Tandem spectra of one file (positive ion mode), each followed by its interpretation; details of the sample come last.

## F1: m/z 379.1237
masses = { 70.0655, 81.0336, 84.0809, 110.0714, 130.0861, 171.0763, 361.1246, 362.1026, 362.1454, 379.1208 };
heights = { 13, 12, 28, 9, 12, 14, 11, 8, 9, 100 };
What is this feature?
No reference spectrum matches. No confident formula. Low-mass fragments fit 84.0809 C5H10N+, 70.0655 C4H8N+. Possible markers: 84.0809 (lysine or pipecolate immonium), 70.0655 (proline immonium). Retention time: 0.4 min.

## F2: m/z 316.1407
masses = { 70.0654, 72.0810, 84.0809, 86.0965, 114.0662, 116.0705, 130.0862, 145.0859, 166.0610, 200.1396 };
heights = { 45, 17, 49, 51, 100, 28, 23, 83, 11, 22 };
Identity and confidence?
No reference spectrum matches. No confident formula. Low-mass fragments fit 116.0705 C5H10NO2+, 86.0965 C5H12N+, 84.0809 C5H10N+, 72.0810 C4H10N+, 70.0654 C4H8N+. Possible markers: 86.0965 (leucine or isoleucine immonium), 84.0809 (lysine or pipecolate immonium), 70.0654 (proline immonium). Retention time: 0.7 min.

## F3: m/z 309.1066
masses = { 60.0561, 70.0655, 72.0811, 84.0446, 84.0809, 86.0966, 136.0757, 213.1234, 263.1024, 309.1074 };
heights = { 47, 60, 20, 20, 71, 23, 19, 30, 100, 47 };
ann = ["", "C4H8N+", "C4H10N+", "C4H6NO+", "C5H10N+", "C5H12N+", "C8H10NO+", "C10H17N2O3+ (C2HNaO3 lost)", "", "C12H18N2NaO6+ (precursor)"]
Which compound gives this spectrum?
Best ion formula, uncertain: C12H18N2NaO6+. This ion alone may not settle the call. Estimated probability 0.88. Retention time: 0.5 min.

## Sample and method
Organism: Mus musculus
Instrument: Q Exactive
Study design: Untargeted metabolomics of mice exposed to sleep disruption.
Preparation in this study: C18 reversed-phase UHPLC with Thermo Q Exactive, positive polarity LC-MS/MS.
Treatment: sleep disruption (group not specified)
Method: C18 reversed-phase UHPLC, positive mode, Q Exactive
Strain: C57BL/6N
Data set: ONR MouseStudy
